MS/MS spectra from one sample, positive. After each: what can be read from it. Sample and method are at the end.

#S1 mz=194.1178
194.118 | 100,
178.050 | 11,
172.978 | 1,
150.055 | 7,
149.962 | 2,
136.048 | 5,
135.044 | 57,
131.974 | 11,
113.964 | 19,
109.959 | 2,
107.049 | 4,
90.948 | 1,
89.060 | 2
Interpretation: Ion C11H16NO2+, likely [M+H]+ of C11H15NO2; structure open. Estimated probability 0.74. tR 3.9 min.

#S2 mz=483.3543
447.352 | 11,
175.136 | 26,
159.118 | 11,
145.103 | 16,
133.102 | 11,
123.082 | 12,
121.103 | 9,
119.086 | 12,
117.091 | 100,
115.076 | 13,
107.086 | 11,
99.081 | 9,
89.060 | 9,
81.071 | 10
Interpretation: [M+H]+ of C24H50O9; probably PPG (8), CC(O)COC(C)COC(C)COC(C)COC(C)COC(C)COC(C)COC(C)CO or a near isomer. Estimated probability 0.85. tR 3.9 min.
Structure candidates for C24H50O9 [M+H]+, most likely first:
- PPG (8), CC(O)COC(C)COC(C)COC(C)COC(C)COC(C)COC(C)COC(C)CO 31%
- CC(O)COC(C)COC(C)COC(C)COCC(C)OCC(C)OCC(C)OCC(C)O 6%
- something else 63%

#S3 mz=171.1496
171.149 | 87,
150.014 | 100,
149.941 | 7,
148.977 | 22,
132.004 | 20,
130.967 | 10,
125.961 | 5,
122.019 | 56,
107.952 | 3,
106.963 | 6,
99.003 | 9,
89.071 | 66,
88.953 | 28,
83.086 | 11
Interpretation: Tentative composition C9H19N2O+. This spectrum alone may not be enough to confirm it. Much of the strong signal is not assigned to this ion. tR 3.9 min.

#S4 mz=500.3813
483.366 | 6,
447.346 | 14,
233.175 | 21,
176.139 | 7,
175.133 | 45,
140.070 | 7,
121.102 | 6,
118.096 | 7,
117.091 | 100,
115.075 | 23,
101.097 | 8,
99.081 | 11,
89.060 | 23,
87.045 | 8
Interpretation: [M+NH4]+ of C24H50O9; probably PPG (8), CC(O)COC(C)COC(C)COC(C)COC(C)COC(C)COC(C)COC(C)CO or a near isomer. Class: Organooxygen compounds. A better scan would help confirm this. Estimated probability 0.71. tR 3.9 min.
Structure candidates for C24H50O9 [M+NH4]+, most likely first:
- PPG (8), CC(O)COC(C)COC(C)COC(C)COC(C)COC(C)COC(C)COC(C)CO 37%
- CC(O)COC(C)COC(C)COC(C)COCC(C)OCC(C)OCC(C)OCC(C)O 9%
- OCCCOCCCOCCCOCCCOCCCOCCCOCCCOCCCO 6%
- something else 48%

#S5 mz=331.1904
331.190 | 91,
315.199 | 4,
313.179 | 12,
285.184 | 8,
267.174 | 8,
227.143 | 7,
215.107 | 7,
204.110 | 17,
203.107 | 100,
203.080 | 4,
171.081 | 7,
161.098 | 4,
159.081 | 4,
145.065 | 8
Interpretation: Tentatively 15-Hydroxy-7-oxodehydroabietic acid, CC(C)(O)c1ccc2c(c1)C(=O)CC1C(C)(C(=O)O)CCCC21C (C20H26O4, [M+H]+). Class: Prenol lipids. Estimated probability 0.61. tR 4.0 min.
Structure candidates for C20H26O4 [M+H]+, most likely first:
- 15-Hydroxy-7-oxodehydroabietic acid, CC(C)(O)c1ccc2c(c1)C(=O)CC1C(C)(C(=O)O)CCCC21C 61%
- something else 39%

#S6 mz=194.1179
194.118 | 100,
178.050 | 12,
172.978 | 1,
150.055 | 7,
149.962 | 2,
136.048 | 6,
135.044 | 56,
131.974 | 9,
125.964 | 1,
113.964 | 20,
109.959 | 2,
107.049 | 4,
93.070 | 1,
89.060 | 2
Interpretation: Ion C11H16NO2+, likely [M+H]+ of C11H15NO2; structure open. Estimated probability 0.73. tR 4.0 min.

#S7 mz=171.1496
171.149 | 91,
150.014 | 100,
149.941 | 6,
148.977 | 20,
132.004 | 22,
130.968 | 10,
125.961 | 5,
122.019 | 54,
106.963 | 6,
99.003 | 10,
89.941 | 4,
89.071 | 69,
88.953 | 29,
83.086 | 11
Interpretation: Tentative composition C9H19N2O+. This spectrum alone may not be enough to confirm it. Much of the strong signal is not assigned to this ion. tR 4.0 min.

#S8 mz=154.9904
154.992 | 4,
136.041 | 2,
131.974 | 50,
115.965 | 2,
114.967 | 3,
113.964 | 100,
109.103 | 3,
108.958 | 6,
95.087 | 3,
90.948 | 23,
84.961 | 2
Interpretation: Likely inorganic or metal-containing ion. Estimated probability 0.80. tR 4.0 min.

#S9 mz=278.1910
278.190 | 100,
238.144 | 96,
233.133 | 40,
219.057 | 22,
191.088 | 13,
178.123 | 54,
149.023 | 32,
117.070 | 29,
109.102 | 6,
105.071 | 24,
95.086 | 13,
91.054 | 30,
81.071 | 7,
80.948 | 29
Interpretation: Main product ions: 233.133 C18H17+, 117.070 C9H9+, 105.071 C8H9+, 95.086 C7H11+, 91.054 C7H7+, 81.071 C6H9+. Composition C20H24N+; not identified further. tR 4.1 min.

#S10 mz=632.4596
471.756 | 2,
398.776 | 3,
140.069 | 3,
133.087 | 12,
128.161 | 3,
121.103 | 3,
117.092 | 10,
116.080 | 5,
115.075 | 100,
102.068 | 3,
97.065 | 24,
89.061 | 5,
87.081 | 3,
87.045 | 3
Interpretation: Ion C30H66NO12+, likely [M+NH4]+ of C30H62O12; structure open. Class: Organooxygen compounds. A better scan would help confirm this. Estimated probability 0.83. tR 4.1 min.

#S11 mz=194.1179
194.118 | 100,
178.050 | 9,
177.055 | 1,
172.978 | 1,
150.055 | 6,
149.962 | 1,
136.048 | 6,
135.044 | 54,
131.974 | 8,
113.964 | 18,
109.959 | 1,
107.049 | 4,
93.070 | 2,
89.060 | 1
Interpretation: Ion C11H16NO2+, likely [M+H]+ of C11H15NO2; structure open. Estimated probability 0.73. tR 4.1 min.

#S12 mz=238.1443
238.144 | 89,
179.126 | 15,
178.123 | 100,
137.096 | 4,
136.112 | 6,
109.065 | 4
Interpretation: Ion C13H20NO3+, likely [M+H]+ of C13H19NO3; structure open. Estimated probability 0.77. tR 4.1 min.

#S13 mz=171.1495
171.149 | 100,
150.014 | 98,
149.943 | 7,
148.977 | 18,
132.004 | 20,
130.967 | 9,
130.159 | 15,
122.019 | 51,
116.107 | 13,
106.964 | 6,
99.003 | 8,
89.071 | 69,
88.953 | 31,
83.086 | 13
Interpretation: Tentative composition C9H19N2O+. May be an in-source fragment. Much of the strong signal is not assigned to this ion. tR 4.1 min.

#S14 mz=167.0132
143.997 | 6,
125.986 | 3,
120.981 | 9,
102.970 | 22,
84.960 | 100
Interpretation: Likely inorganic or metal-containing ion. Estimated probability 0.80. tR 4.1 min.

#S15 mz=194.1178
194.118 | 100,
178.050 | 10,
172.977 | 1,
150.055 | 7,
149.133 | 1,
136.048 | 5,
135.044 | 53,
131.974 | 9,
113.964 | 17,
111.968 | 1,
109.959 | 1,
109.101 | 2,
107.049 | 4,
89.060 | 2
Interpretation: Ion C11H16NO2+, likely [M+H]+ of C11H15NO2; structure open. Estimated probability 0.73. tR 4.2 min.

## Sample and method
Source: Zea mays
Instrument: Q-Exactive
Preparation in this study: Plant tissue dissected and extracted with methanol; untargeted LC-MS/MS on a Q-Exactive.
Treatment: untreated control
Extract: methanol
Material: corn plant tissue
Data set: Corn-Bacillus Interaction V
Accession: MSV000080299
